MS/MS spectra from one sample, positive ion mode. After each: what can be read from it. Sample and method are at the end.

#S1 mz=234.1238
strong (>30%): 95.0604 [C5H7N2+] 190.1339 [C11H16N3+ (CO2 lost)]
medium (5-30%): 74.0603 [C3H8NO+] 86.0964 [C5H12N+] 96.0808 [C6H10N+] 108.0809 [C7H10N+] 113.9638 132.1017 146.0964 [C10H12N+ (C2H4N2O2 lost)] 234.1240 [C12H16N3O2+ (precursor)]
Best ion formula, uncertain: C12H16N3O2+. Estimated probability 0.65. It comes off at 0.9 min.
Structure candidates for C12H15N3O2 [M+H]+, most likely first: 41% Cc1ccc(C)n1C(Cc1cnc[nH]1)C(=O)O; 9% Cc1cc(C(=O)O)c(C)n1CCc1cnc[nH]1; 50% none of these

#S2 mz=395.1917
strong (>30%): 72.0811 [C4H10N+] 120.0809 [C8H10N+] 186.1241 [C8H16N3O2+]
medium (5-30%): 84.0808 [C5H10N+] 86.0965 [C5H12N+] 130.0859 [C6H12NO2+] 141.1022 [C7H13N2O+] 165.1028 [C9H13N2O+] 169.0977 [C8H13N2O2+] 214.1188 [C9H16N3O3+]
Tentatively Asn-Val-Tyr, CC(C)C(NC(=O)C(N)CC(N)=O)C(=O)NC(Cc1ccc(O)cc1)C(=O)O or a related isomer (C18H26N4O6, [M+H]+). Estimated probability 0.52. It comes off at 0.9 min.
Structure candidates for C18H26N4O6 [M+H]+, most likely first: 52% Asn-Val-Tyr, CC(C)C(NC(=O)C(N)CC(N)=O)C(=O)NC(Cc1ccc(O)cc1)C(=O)O; 4% Val-Asn-Tyr, CC(C)C(N)C(=O)NC(CC(N)=O)C(=O)NC(Cc1ccc(O)cc1)C(=O)O; 44% none of these

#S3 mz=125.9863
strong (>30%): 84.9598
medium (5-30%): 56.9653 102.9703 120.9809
Probably not a sample metabolite as such: calcium adduct ion, CaC3H4NO2+. Estimated probability 0.65. It comes off at 0.8 min.

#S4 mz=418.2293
strong (>30%): 72.0810 [C4H10N+] 86.0965 [C5H12N+]
medium (5-30%): 70.0655 [C4H8N+] 84.0808 [C5H10N+] 110.0715 [C5H8N3+] 173.1281 [C8H17N2O2+] 185.1652 [C10H21N2O+] 200.1400 [C9H18N3O2+] 201.1236 [C9H17N2O3+] 216.0986 [C8H14N3O4+]
Best ion formula, uncertain: C17H32N5O7+. This ion alone may not settle the call. Estimated probability 0.56. It comes off at 0.8 min.

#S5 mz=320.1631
strong (>30%): 72.0811 [C4H10N+] 86.0965 [C5H12N+] 143.1181 [C7H15N2O+] 150.0585 [C5H12NO2S+] 171.1133 [C8H15N2O2+]
medium (5-30%): 70.0654 [C4H8N+] 74.0605 [C3H8NO+] 84.0809 [C5H10N+] 104.0529 [C4H10NS+] 189.0871 [C7H13N2O4+]
Ion C13H26N3O4S+, likely [M+H]+ of C13H25N3O4S; structure open. Estimated probability 0.96. It comes off at 0.9 min.
Structure candidates for C13H25N3O4S [M+H]+, most likely first: 28% Val-Ala-Met, CSCCC(NC(=O)C(C)NC(=O)C(N)C(C)C)C(=O)O; 72% none of these

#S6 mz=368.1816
strong (>30%): 159.1131 [C7H15N2O2+]
medium (5-30%): 70.0655 [C4H8N+] 72.0810 [C4H10N+] 84.0808 [C5H10N+] 86.0965 [C5H12N+] 110.0716 [C5H8N3+] 120.0807 [C8H10N+] 136.0760 [C8H10NO+] 182.0817 [C9H12NO3+] 187.1077 [C8H15N2O3+]
Tentatively Ser-Val-Tyr, CC(C)C(NC(=O)C(N)CO)C(=O)NC(Cc1ccc(O)cc1)C(=O)O or a related isomer (C17H25N3O6, [M+H]+). Estimated probability 0.52. It comes off at 0.9 min.
Structure candidates for C17H25N3O6 [M+H]+, most likely first: 28% Ser-Val-Tyr, CC(C)C(NC(=O)C(N)CO)C(=O)NC(Cc1ccc(O)cc1)C(=O)O; 5% Val-Ser-Tyr, CC(C)C(N)C(=O)NC(CO)C(=O)NC(Cc1ccc(O)cc1)C(=O)O; 67% none of these

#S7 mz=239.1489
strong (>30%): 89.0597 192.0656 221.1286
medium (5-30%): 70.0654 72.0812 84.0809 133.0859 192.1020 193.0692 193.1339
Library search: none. Formula: undetermined. By mass alone: 133.0859 C6H13O3+, 89.0597 C4H9O2+, 84.0809 C5H10N+, 72.0812 C4H10N+, 70.0654 C4H8N+. Often a marker: 133.0859 (polyethylene glycol unit), 89.0597 (polyethylene glycol unit), 84.0809 (lysine or pipecolate immonium); isomers are possible. It comes off at 0.8 min.

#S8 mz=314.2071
strong (>30%): 269.1859 [C14H25N2O3+ (CH3NO lost)] 314.2064 [C15H28N3O4+ (precursor)]
medium (5-30%): 70.0654 [C4H8N+] 72.0810 [C4H10N+] 84.0808 [C5H10N+] 86.0964 [C5H12N+] 104.0530 110.0714 [C5H8N3+] 116.0706 [C5H10NO2+] 156.0769 [C6H10N3O2+]
Ion C15H28N3O4+, likely [M+H]+ of C15H27N3O4; structure open. A better scan would help confirm this. Estimated probability 0.71. It comes off at 0.8 min.

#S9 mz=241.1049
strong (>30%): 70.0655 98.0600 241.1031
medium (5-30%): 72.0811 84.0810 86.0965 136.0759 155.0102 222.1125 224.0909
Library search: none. Formula: undetermined. By mass alone: 136.0759 C8H10NO+, 98.0600 C5H8NO+, 86.0965 C5H12N+, 84.0810 C5H10N+, 72.0811 C4H10N+, 70.0655 C4H8N+. Often a marker: 136.0759 (tyrosine immonium), 86.0965 (leucine or isoleucine immonium), 84.0810 (lysine or pipecolate immonium); isomers are possible. It comes off at 0.7 min.

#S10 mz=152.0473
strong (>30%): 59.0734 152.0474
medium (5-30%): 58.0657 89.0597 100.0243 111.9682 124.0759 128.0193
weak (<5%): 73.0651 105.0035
Best ion formula, uncertain: C6H11KNO+. This ion alone may not settle the call. It comes off at 0.7 min.

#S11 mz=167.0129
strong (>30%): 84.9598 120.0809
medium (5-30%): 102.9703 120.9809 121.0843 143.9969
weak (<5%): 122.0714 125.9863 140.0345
Probably not a sample metabolite as such: calcium adduct ion, CaC5H7N2O2+. Estimated probability 0.86. It comes off at 0.7 min.

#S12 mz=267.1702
strong (>30%): 72.0811 [C4H10N+] 122.0715 136.0762 [C8H10NO+] 137.0597 [C8H9O2+] 250.1437 [C14H20NO3+ (NH3 lost)] 267.1709 [C14H23N2O3+ (precursor)]
medium (5-30%): 84.0811 [C5H10N+] 86.0965 [C5H12N+] 112.0871 179.0698 [C10H11O3+ (C4H12N2 lost)]
[M+H]+ of C14H22N2O3; best candidate, uncertain: COc1cc(CCC(=O)NCCCCN)ccc1O. Estimated probability 0.60. It comes off at 0.8 min.
Structure candidates for C14H22N2O3 [M+H]+, most likely first: 60% COc1cc(CCC(=O)NCCCCN)ccc1O; 4% COc1ccc(CCC(=O)NCCCCN)cc1O (in silico); 36% none of these

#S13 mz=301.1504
strong (>30%): 114.0663 [C4H8N3O+]
medium (5-30%): 70.0654 [C4H8N+] 72.0811 [C4H10N+] 84.0809 [C5H10N+] 86.0965 [C5H12N+] 116.0709 185.1651 [C10H21N2O+] 301.1513 [C12H21N4O5+ (precursor)]
weak (<5%): 129.1024 [C6H13N2O+] 229.1543 [C11H21N2O3+ (CN2O2 lost)]
Ion C12H21N4O5+, likely [M+H]+ of C12H20N4O5; structure open. Estimated probability 0.86. It comes off at 1.0 min.

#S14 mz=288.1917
strong (>30%): 72.0811 [C4H10N+] 143.1180 [C7H15N2O+] 171.1130 [C8H15N2O2+]
medium (5-30%): 70.0656 [C4H8N+] 84.0808 [C5H10N+] 86.0965 [C5H12N+] 118.0864 [C5H12NO2+] 189.1235 [C8H17N2O3+ (C5H9NO lost)] 210.0581 237.9083
Tentatively Val-Ala-Val, CC(NC(=O)C(N)C(C)C)C(=O)NC(C(=O)O)C(C)C or a related isomer (C13H25N3O4, [M+H]+). Class: Polypeptides. Estimated probability 0.52. It comes off at 1.0 min.
Structure candidates for C13H25N3O4 [M+H]+, most likely first: 52% Val-Ala-Val, CC(NC(=O)C(N)C(C)C)C(=O)NC(C(=O)O)C(C)C; 48% none of these

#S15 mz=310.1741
strong (>30%): 84.0809 [C5H10N+] 211.1057 [C8H16N2NaO3+ (C5H9NO lost)] 310.1735 [C13H25N3NaO4+ (precursor)]
medium (5-30%): 70.0655 [C4H8N+] 72.0812 [C4H10N+] 86.0963 [C5H12N+] 120.0809 [C8H10N+] 130.0865 [C6H12NO2+] 140.0692 [C5H11NNaO2+] 166.0865 [C9H12NO2+]
Ion C13H25N3NaO4+, likely [M+Na]+ of C13H25N3O4; structure open. Estimated probability 0.73. It comes off at 0.8 min.

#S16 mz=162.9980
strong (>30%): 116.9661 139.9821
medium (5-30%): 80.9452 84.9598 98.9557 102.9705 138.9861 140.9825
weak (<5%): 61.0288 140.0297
Likely inorganic or metal-containing ion. A better scan would help confirm this. Estimated probability 0.78. It comes off at 0.9 min.

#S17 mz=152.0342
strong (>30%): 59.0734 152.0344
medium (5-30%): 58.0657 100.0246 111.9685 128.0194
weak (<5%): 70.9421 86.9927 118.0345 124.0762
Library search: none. Formula: undetermined. It comes off at 1.0 min.

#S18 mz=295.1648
strong (>30%): 86.0966 [C5H12N+] 182.1290
medium (5-30%): 72.0812 [C4H10N+] 84.0810 [C5H10N+] 114.0663 120.0811 [C8H10N+] 164.0934 182.0816 [C9H12NO3+] 183.0744 295.1672 [C15H23N2O4+ (precursor)]
Likely H-Leu-Tyr-OH, CC(C)CC(N)C(=O)NC(Cc1ccc(O)cc1)C(=O)O or a close isomer (C15H22N2O4, [M+H]+). Estimated probability 0.83. It comes off at 0.9 min.
Structure candidates for C15H22N2O4 [M+H]+, most likely first: 27% Ile-Tyr, CCC(C)C(N)C(=O)NC(Cc1ccc(O)cc1)C(=O)O; 11% H-Leu-Tyr-OH, CC(C)CC(N)C(=O)NC(Cc1ccc(O)cc1)C(=O)O; 62% none of these

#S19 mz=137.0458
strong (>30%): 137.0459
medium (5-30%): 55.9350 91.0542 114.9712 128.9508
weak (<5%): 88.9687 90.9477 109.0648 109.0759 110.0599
Best ion formula, uncertain: C5H5N4O+. A better scan would help confirm this. It comes off at 0.8 min.

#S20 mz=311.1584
strong (>30%): 70.0654 [C4H8N+] 84.0809 [C5H10N+] 311.1602 [C15H23N2O5+ (precursor)]
medium (5-30%): 86.0965 [C5H12N+] 120.0808 [C8H10N+] 140.0705 [C7H10NO2+] 166.0863 [C9H12NO2+] 169.1338 [C9H17N2O+] 197.1290 [C10H17N2O2+] 199.0695
Ion C15H23N2O5+, likely [M+H]+ of C15H22N2O5; structure open. Estimated probability 0.70. It comes off at 0.8 min.

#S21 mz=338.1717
strong (>30%): 60.0561 72.0811 [C4H10N+] 84.0810 [C5H10N+] 86.0966 [C5H12N+] 120.0807 [C8H10N+] 129.1022 [C6H13N2O+] 182.0811 [C9H12NO3+] 191.1180 [C11H15N2O+]
medium (5-30%): 136.0760 [C8H10NO+] 157.0972 [C7H13N2O2+]
Tentatively Thr-Ala-Phe, CC(NC(=O)C(N)C(C)O)C(=O)NC(Cc1ccccc1)C(=O)O or a related isomer (C16H23N3O5, [M+H]+). Estimated probability 0.50. It comes off at 0.9 min.

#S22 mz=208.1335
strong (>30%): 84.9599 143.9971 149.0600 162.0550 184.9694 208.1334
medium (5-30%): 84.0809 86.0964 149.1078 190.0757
Best ion formula, uncertain: C12H18NO2+. Some main peaks are unassigned, so the spectrum may be mixed. It comes off at 0.9 min.

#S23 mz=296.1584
strong (>30%): 70.0655 [C4H8N+] 84.0810 [C5H10N+] 86.0966 [C5H12N+] 120.0808 [C8H10N+] 129.1023 [C6H13N2O+] 130.0864 [C6H12NO2+] 296.1581 [C12H23N3NaO4+ (precursor)]
medium (5-30%): 72.0811 [C4H10N+] 147.1126 [C6H15N2O2+] 197.0899 [C7H14N2NaO3+ (C5H9NO lost)]
Best ion formula, uncertain: C12H23N3NaO4+. A better scan would help confirm this. Estimated probability 0.72. It comes off at 0.7 min.

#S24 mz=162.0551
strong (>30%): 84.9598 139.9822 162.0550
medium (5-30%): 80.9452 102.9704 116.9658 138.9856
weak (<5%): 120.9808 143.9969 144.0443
Probably not a sample metabolite as such: magnesium adduct ion, MgC3H12N3OS+. Estimated probability 0.56. It comes off at 0.9 min.

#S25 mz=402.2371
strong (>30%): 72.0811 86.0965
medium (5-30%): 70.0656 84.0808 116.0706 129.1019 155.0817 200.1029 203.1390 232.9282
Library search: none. Formula: undetermined. By mass alone: 155.0817 C7H11N2O2+, 116.0706 C5H10NO2+, 86.0965 C5H12N+, 84.0808 C5H10N+, 72.0811 C4H10N+, 70.0656 C4H8N+. Often a marker: 86.0965 (leucine or isoleucine immonium), 84.0808 (lysine or pipecolate immonium), 70.0656 (proline immonium); isomers are possible. It comes off at 0.8 min.

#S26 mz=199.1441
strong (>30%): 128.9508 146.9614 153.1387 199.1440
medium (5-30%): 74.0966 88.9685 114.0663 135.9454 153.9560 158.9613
Best ion formula, uncertain: C10H19N2O2+. This ion alone may not settle the call. It comes off at 1.0 min.

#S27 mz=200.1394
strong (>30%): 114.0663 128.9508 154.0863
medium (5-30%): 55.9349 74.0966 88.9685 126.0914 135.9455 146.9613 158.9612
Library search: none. Formula: undetermined. By mass alone: 154.0863 C8H12NO2+, 126.0914 C7H12NO+, 114.0663 C4H8N3O+, 74.0966 C4H12N+. It comes off at 0.8 min.

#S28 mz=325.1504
strong (>30%): 166.0612 [C7H8N3O2+]
medium (5-30%): 70.0654 [C4H8N+] 84.0809 [C5H10N+] 86.0965 [C5H12N+] 120.0557 [C6H6N3+] 120.0807 [C8H10N+] 325.1502 [C14H21N4O5+ (precursor)]
weak (<5%): 72.0811 [C4H10N+] 129.1023 [C6H13N2O+] 167.0642
Best ion formula, uncertain: C14H21N4O5+. Estimated probability 0.66. It comes off at 0.8 min.

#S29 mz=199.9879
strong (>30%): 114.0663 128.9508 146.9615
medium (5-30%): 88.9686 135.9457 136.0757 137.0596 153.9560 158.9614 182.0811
Likely inorganic or metal-containing ion. Estimated probability 0.80. It comes off at 0.7 min.

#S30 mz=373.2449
strong (>30%): 86.0965 [C5H12N+] 130.0499 [C5H8NO3+] 147.0765 [C5H11N2O3+] 199.1804 [C11H23N2O+]
medium (5-30%): 70.0654 [C4H8N+] 72.0812 [C4H10N+] 84.0446 [C4H6NO+] 84.0810 [C5H10N+] 129.1021 [C6H13N2O+] 260.1599 [C11H22N3O4+]
Tentatively Ile-Ile-Gln, CCC(C)C(N)C(=O)NC(C(=O)NC(CCC(N)=O)C(=O)O)C(C)CC or a related isomer (C17H32N4O5, [M+H]+). Estimated probability 0.52. It comes off at 0.8 min.
Structure candidates for C17H32N4O5 [M+H]+, most likely first: 12% Ile-Ile-Gln, CCC(C)C(N)C(=O)NC(C(=O)NC(CCC(N)=O)C(=O)O)C(C)CC; 4% Ile-Leu-Gln, CCC(C)C(N)C(=O)NC(CC(C)C)C(=O)NC(CCC(N)=O)C(=O)O; 3% Leu-Leu-Gln, CC(C)CC(N)C(=O)NC(CC(C)C)C(=O)NC(CCC(N)=O)C(=O)O; 81% none of these
